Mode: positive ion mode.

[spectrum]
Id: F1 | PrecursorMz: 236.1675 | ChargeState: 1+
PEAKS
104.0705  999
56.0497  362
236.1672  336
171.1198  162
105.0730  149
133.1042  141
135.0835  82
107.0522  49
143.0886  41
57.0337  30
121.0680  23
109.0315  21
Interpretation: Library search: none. Ranked ion formulas (unconfirmed): C11H26NO2S+ 0.35. By mass alone: 104.0705 C4H10NO2+. Observed at 9.1 min.

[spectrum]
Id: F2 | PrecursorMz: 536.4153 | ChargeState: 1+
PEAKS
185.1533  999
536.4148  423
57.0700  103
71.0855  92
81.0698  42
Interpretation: Tentatively CCCCCCCCC(=O)OCCOCCOCCOCCOCCOC(=O)CCCCCCCC (C28H54O8, [M+NH4]+). Class: Glycerolipids. (p = 0.57). Observed at 9.1 min.
Peak assignments: 57.0700 C4H9+; 71.0855 C5H11+; 81.0698 C6H9+; 185.1533 C11H21O2+; 536.4148 C28H58NO8+ precursor
Possible structures for C28H54O8 [M+NH4]+ (probability): CCCCCCCCC(=O)OCCOCCOCCOCCOCCOC(=O)CCCCCCCC, p=57%; not listed, p=43%

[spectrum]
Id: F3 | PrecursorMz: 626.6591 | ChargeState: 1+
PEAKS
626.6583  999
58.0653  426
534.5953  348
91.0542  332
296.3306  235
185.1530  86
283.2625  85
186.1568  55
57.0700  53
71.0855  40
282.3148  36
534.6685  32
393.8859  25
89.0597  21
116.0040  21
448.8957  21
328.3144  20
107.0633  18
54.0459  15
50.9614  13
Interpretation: [M]+ of C44H84N; a weak lead is benzyl-methyl-dioctadecylazanium, CCCCCCCCCCCCCCCCCC[N+](C)(CCCCCCCCCCCCCCCCCC)Cc1ccccc1 or something close to it. Class: Benzene and substituted derivatives. (p = 0.65). Observed at 9.2 min.
Peak assignments: 57.0700 C4H9+; 58.0653 C3H8N+; 71.0855 C5H11+; 91.0542 C7H7+; 282.3148 C19H40N+; 296.3306 C20H42N+; 534.5953 C37H76N+ (loss of C7H8); 626.6583 C44H84N+ precursor
Possible structures for C44H84N [M]+ (probability): benzyl-methyl-dioctadecylazanium, CCCCCCCCCCCCCCCCCC[N+](C)(CCCCCCCCCCCCCCCCCC)Cc1ccccc1, p=65%; not listed, p=35%

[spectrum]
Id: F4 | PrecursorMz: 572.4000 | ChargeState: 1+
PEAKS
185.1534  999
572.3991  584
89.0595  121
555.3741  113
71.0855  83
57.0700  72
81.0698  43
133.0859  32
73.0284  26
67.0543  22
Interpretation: Likely CCCCCCCCC(=O)OCCOCCOCCOCCOCCOCCOCCOCCOCCO (C27H54O11, [M+NH4]+). Class: Fatty Acyls. (p = 0.71). Observed at 9.2 min.
Peak assignments: 57.0700 C4H9+ from *CCCC; 71.0855 C5H11+ from *CCCCC; 81.0698 C6H9+; 89.0595 C4H9O2+ from *CCOCCO; 185.1534 C11H21O2+ from *CCOC(=O)CCCCCCCC; 555.3741 C27H55O11+ (loss of NH3); 572.3991 C27H58NO11+ precursor
Possible structures for C27H54O11 [M+NH4]+ (probability): CCCCCCCCC(=O)OCCOCCOCCOCCOCCOCCOCCOCCOCCO, p=71%; not listed, p=29%

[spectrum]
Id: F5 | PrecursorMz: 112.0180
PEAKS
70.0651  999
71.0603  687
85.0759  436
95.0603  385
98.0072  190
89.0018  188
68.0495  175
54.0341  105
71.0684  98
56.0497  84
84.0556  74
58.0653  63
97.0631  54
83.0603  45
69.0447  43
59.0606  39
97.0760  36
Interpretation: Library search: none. Formula: undetermined. Observed at 9.2 min.

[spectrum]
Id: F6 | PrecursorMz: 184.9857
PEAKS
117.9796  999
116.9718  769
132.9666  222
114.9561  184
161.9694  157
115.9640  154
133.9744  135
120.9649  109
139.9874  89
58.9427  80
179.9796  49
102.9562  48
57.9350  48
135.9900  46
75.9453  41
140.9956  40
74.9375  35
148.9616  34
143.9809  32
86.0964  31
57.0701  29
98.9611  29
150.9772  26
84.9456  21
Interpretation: Reads as inorganic or metal-containing ion. (p = 0.80). Observed at 9.2 min.

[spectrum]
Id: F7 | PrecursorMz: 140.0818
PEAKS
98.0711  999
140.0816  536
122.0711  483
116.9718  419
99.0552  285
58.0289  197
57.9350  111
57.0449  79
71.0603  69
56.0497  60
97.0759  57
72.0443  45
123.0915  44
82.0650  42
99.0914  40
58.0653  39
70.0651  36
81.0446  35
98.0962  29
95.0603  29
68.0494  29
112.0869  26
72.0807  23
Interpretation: Likely formula C6H9N3O ([M+H]+, ion C6H10N3O+). (p = 0.85). Observed at 9.3 min.
Peak assignments: 56.0497 C3H6N+ (loss of C3H4N2O); 57.0449 C2H5N2+ (loss of C4H5NO); 58.0289 C2H4NO+ (loss of C4H6N2); 71.0603 C3H7N2+ (loss of C3H3NO); 72.0443 C3H6NO+ (loss of C3H4N2); 82.0650 C5H8N+ (loss of CH2N2O); 97.0759 C5H9N2+ (loss of HNCO); 98.0711 C4H8N3+ (loss of C2H2O); 99.0552 C4H7N2O+ (loss of C2H3N); 122.0711 C6H8N3+ (loss of H2O); 140.0816 C6H10N3O+ precursor

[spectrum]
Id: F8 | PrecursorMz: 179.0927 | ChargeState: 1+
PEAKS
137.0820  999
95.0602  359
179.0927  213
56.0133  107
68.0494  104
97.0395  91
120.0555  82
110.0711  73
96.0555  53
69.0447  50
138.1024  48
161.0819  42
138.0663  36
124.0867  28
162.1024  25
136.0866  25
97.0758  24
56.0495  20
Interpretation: Likely formula C8H10N4O ([M+H]+, ion C8H11N4O+). Class: Azoles. (p = 0.89). Observed at 9.3 min.
Peak assignments: 56.0133 C2H2NO+; 68.0494 C4H6N+; 69.0447 C3H5N2+; 95.0602 C5H7N2+ (loss of C3H4N2O); 96.0555 C4H6N3+ (loss of C4H5NO); 97.0395 C4H5N2O+ (loss of C4H6N2); 110.0711 C5H8N3+ (loss of C3H3NO); 120.0555 C6H6N3+ (loss of C2H5NO); 137.0820 C6H9N4+ (loss of C2H2O); 161.0819 C8H9N4+ (loss of H2O); 179.0927 C8H11N4O+ precursor
Possible structures for C8H10N4O [M+H]+ (probability): 5-methyl-3-[(4-methylpyrazol-1-yl)methyl]-1,2,4-oxadiazole, Cc1cnn(Cc2noc(C)n2)c1, p=11%; 5-methyl-3-[(5-methylpyrazol-1-yl)methyl]-1,2,4-oxadiazole, Cc1nc(Cn2nccc2C)no1, p=5%; 5-methyl-3-[(3-methylpyrazol-1-yl)methyl]-1,2,4-oxadiazole, Cc1ccn(Cc2noc(C)n2)n1, p=4%; not listed, p=80%

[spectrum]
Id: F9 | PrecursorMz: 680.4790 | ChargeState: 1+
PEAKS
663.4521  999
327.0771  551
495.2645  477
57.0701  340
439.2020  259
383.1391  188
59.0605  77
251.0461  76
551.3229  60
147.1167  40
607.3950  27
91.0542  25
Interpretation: Likely Tris(2,4-di-tert-butylphenyl)phosphate, CC(C)(C)c1ccc(OP(=O)(Oc2ccc(C(C)(C)C)cc2C(C)(C)C)Oc2ccc(C(C)(C)C)cc2C(C)(C)C)c(C(C)(C)C)c1 (C42H63O4P, [M+NH4]+). Class: Organic phosphoric acids and derivatives. (p = 0.73). Observed at 9.4 min.
Peak assignments: 57.0701 C4H9+ from *C(C)(C)C; 251.0461 C12H12O4P+; 327.0771 C18H16O4P+; 383.1391 C22H24O4P+; 439.2020 C26H32O4P+; 495.2645 C30H40O4P+; 663.4521 C42H64O4P+ (loss of NH3)
Possible structures for C42H63O4P [M+NH4]+ (probability): Tris(2,4-di-tert-butylphenyl)phosphate, CC(C)(C)c1ccc(OP(=O)(Oc2ccc(C(C)(C)C)cc2C(C)(C)C)Oc2ccc(C(C)(C)C)cc2C(C)(C)C)c(C(C)(C)C)c1, p=73%; not listed, p=27%

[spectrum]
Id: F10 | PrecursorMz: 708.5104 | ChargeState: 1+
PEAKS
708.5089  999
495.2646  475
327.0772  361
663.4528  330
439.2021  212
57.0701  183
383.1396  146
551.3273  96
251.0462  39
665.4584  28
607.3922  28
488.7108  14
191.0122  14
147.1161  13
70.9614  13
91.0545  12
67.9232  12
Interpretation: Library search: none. Ranked ion formulas (unconfirmed): C46H66N3O3+ 0.08. Mass differences fit C2H7N to 663.4528. By mass alone: 57.0701 C4H9+. Observed at 9.4 min.

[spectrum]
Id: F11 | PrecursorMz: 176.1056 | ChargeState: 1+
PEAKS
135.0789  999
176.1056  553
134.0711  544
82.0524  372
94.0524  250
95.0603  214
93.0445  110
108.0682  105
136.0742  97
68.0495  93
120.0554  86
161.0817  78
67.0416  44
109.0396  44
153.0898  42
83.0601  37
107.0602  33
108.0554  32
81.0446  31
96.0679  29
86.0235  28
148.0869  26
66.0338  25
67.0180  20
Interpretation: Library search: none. Formula: undetermined. By mass alone: 134.0711 C7H8N3+, 120.0554 C6H6N3+, 68.0495 C4H6N+. Observed at 9.4 min.

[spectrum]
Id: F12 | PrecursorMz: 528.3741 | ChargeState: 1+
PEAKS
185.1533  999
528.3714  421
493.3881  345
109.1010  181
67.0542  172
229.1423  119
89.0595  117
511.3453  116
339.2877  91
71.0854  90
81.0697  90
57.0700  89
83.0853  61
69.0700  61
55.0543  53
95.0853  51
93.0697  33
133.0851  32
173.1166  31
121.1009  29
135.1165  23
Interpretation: Tentatively CCCCCCCCC(=O)OCCOCCOCCOCCOCCOCCOCCOCCO (C25H50O10, [M+NH4]+). Class: Fatty Acyls. (p = 0.53). Observed at 9.4 min.
Peak assignments: 55.0543 C4H7+; 57.0700 C4H9+; 67.0542 C5H7+; 69.0700 C5H9+; 71.0854 C5H11+; 81.0697 C6H9+; 83.0853 C6H11+; 89.0595 C4H9O2+; 95.0853 C7H11+; 109.1010 C8H13+; 185.1533 C11H21O2+; 528.3714 C25H54NO10+ precursor
Possible structures for C25H50O10 [M+NH4]+ (probability): CCCCCCCCC(=O)OCCOCCOCCOCCOCCOCCOCCOCCO, p=53%; not listed, p=47%

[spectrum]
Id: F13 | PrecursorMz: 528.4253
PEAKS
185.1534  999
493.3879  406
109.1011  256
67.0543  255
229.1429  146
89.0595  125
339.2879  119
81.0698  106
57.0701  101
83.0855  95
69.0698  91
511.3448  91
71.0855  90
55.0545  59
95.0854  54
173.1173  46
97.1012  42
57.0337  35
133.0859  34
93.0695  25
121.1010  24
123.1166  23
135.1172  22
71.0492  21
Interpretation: Tentative composition C30H58NO6+. Observed at 9.4 min.
Peak assignments: 55.0545 C4H7+; 57.0701 C4H9+; 67.0543 C5H7+; 69.0698 C5H9+; 71.0855 C5H11+; 81.0698 C6H9+; 83.0855 C6H11+; 95.0854 C7H11+; 97.1012 C7H13+; 109.1011 C8H13+; 173.1173 C9H17O3+; 185.1534 C11H21O2+; 229.1429 C12H21O4+; 339.2879 C21H39O3+; 493.3879 C30H53O5+ (loss of H2O + NH3)

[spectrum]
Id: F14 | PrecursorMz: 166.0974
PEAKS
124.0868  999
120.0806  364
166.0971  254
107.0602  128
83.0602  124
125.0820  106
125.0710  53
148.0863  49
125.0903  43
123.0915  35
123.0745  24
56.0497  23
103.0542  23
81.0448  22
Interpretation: Likely formula C8H11N3O ([M+H]+, ion C8H12N3O+). (p = 0.86). Observed at 9.5 min.
Peak assignments: 83.0602 C4H7N2+ (loss of C4H5NO); 107.0602 C6H7N2+ (loss of C2H5NO); 124.0868 C6H10N3+ (loss of C2H2O); 125.0710 C6H9N2O+ (loss of C2H3N); 148.0863 C8H10N3+ (loss of H2O); 166.0971 C8H12N3O+ precursor

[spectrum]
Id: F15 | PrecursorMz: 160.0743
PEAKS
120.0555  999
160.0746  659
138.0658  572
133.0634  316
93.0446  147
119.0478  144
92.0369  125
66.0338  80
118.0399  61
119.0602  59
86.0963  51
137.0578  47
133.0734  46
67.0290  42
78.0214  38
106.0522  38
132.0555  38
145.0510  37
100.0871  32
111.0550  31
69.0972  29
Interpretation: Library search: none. Formula: undetermined. Mass differences fit HCN to 133.0634. By mass alone: 120.0555 C6H6N3+, 119.0602 C7H7N2+, 118.0399 C6H4N3+, 93.0446 C5H5N2+, 86.0963 C5H12N+, 66.0338 C4H4N+. Observed at 9.5 min.

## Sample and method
Source: Pseudomonas aeruginosa
MS platform: Q Exactive
Extract: ethyl acetate then methanol
Health: cystic fibrosis clinical isolate
Strain: isolate VVP68
Medium: Lysogeny Broth (LB)
Material: culture
Project: P aeruginosa specialized metabolome
Keywords: cystic fibrosis, pseudomonas
